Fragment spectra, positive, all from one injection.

{"id": "S1", "precMz": 376.2215, "masses": [98.059, 110.072, 120.080, 129.109, 130.064, 141.099, 143.120, 149.021, 165.059, 166.088, 183.152, 201.124, 217.136, 238.115, 251.155, 263.139, 264.138, 265.143], "heights": [0.22, 0.06, 0.30, 0.06, 0.08, 0.05, 0.04, 0.04, 0.05, 0.21, 0.08, 0.09, 0.13, 0.06, 0.05, 1.00, 0.11, 0.05], "assignment": ["C5H8NO+", "C5H8N3+", "C8H10N+", "", "", "", "", "", "", "", "", "C9H17N2O3+", "", "", "C17H19N2+", "C14H19N2O3+", "C18H18NO+", ""]}
-> Ion C20H30N3O4+, likely [M+H]+ of C20H29N3O4; structure open. Eluted at 3.7 min.
Chance of each structure for C20H29N3O4 [M+H]+: Ile-Pro-Phe, CCC(C)C(N)C(=O)N1CCCC1C(=O)NC(Cc1ccccc1)C(=O)O: 0.34; Leu-Pro-Phe, CC(C)CC(N)C(=O)N1CCCC1C(=O)NC(Cc1ccccc1)C(=O)O: 0.21; Phe-Pro-Ile, CCC(C)C(NC(=O)C1CCCN1C(=O)C(N)Cc1ccccc1)C(=O)O: 0.09; other: 0.36

{"id": "S2", "precMz": 731.4064, "masses": [86.098, 147.078, 215.142, 217.131, 227.175, 244.093, 245.126, 261.119, 331.173, 359.172, 360.151, 377.178, 488.215, 489.218, 505.239, 506.244, 507.240, 731.412], "heights": [0.07, 0.08, 0.05, 0.17, 0.07, 0.15, 0.17, 0.45, 0.05, 0.19, 0.08, 0.05, 0.15, 0.08, 1.00, 0.26, 0.09, 0.12], "assignment": ["", "", "", "", "C12H23N2O2+", "C9H14N3O5+", "", "C9H17N4O5+", "", "", "", "", "C23H30N5O7+", "", "", "", "", "precursor"]}
-> Ion C35H55N8O9+, likely [M+H]+ of C35H54N8O9; structure open. Class: Polypeptides. Eluted at 3.7 min.

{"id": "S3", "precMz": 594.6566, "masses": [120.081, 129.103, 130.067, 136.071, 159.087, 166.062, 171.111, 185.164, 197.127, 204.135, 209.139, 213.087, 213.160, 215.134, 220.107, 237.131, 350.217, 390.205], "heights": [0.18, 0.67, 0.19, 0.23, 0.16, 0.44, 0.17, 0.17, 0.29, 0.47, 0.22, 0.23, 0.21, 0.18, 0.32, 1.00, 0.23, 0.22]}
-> By mass alone: 129.103 C6H13N2O+, 120.081 C8H10N+. Often a marker: 120.081 (phenylalanine immonium); isomers are possible. No formula scored well. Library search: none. Eluted at 3.8 min.

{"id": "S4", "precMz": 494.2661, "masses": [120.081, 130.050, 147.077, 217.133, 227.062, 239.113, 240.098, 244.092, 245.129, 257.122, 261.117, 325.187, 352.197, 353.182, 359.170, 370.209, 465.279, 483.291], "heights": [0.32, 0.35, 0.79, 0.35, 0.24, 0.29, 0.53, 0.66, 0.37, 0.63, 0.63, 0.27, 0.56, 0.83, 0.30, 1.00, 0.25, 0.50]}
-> By mass alone: 130.050 C5H8NO3+, 120.081 C8H10N+. Often a marker: 120.081 (phenylalanine immonium); isomers are possible. No formula scored well. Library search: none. Eluted at 3.8 min.

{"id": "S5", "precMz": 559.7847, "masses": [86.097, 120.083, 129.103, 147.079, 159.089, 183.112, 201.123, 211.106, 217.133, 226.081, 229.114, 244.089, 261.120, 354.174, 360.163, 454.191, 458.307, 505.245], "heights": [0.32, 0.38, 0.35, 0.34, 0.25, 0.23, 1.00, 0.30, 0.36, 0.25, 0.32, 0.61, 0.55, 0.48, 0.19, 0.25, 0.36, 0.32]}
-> By mass alone: 129.103 C6H13N2O+, 86.097 C5H12N+. Often a marker: 86.097 (leucine or isoleucine immonium); isomers are possible. No formula scored well. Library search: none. Eluted at 3.9 min.

{"id": "S6", "precMz": 764.3950, "masses": [84.084, 120.082, 136.075, 187.147, 199.143, 217.131, 233.162, 256.146, 261.120, 284.140, 306.141, 359.169, 385.190, 403.194, 404.204, 505.239, 506.244, 566.260], "heights": [0.16, 0.19, 0.22, 0.16, 0.30, 0.29, 0.17, 0.33, 0.36, 0.56, 0.24, 0.15, 0.17, 1.00, 0.22, 0.67, 0.20, 0.22], "assignment": ["", "C8H10N+", "C8H10NO+", "", "", "C8H17N4O3+", "C9H21N4O3+", "", "C9H17N4O5+", "C16H18N3O2+", "C10H20N5O6+", "", "", "", "", "C23H33N6O7+", "", ""]}
-> Tentative composition C39H54N7O9+. Eluted at 3.9 min.
Chance of each structure for C39H53N7O9 [M+H]+: CC(C)C(N)C(=O)NC(C(=O)NC(Cc1ccc(O)cc1)C(=O)N1CCCC1C(=O)NC(Cc1c[nH]c2ccccc12)C(=O)NC(C(=O)O)C(C)O)C(C)C: 0.34; other: 0.66

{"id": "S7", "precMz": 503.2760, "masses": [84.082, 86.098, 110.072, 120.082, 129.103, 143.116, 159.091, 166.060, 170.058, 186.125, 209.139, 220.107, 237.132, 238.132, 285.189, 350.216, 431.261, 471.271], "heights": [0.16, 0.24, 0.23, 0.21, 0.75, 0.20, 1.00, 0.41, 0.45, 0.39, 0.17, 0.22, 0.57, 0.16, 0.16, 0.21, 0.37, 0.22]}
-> By mass alone: 120.082 C8H10N+, 84.082 C5H10N+. Often a marker: 120.082 (phenylalanine immonium), 84.082 (lysine or pipecolate immonium); isomers are possible. No formula scored well. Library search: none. Eluted at 4.0 min.

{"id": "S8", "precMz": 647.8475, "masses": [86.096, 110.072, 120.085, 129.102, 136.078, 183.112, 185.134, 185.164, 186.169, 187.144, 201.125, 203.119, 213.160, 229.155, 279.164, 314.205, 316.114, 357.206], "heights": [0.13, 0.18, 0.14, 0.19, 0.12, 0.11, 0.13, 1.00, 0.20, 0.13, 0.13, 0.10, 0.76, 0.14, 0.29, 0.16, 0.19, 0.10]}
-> By mass alone: 86.096 C5H12N+. No formula scored well. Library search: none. Eluted at 4.0 min.

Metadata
Species: Mus musculus
Instrument: maXis 4G
Study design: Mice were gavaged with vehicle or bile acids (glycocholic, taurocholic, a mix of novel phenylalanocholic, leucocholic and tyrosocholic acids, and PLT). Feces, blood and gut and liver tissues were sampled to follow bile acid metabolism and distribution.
Extract: methanol-water (7:3)
Treatment: glycocholic acid gavage
Material: stomach
Title: Bile acids gavage experiment
Keywords: bile acids, mice
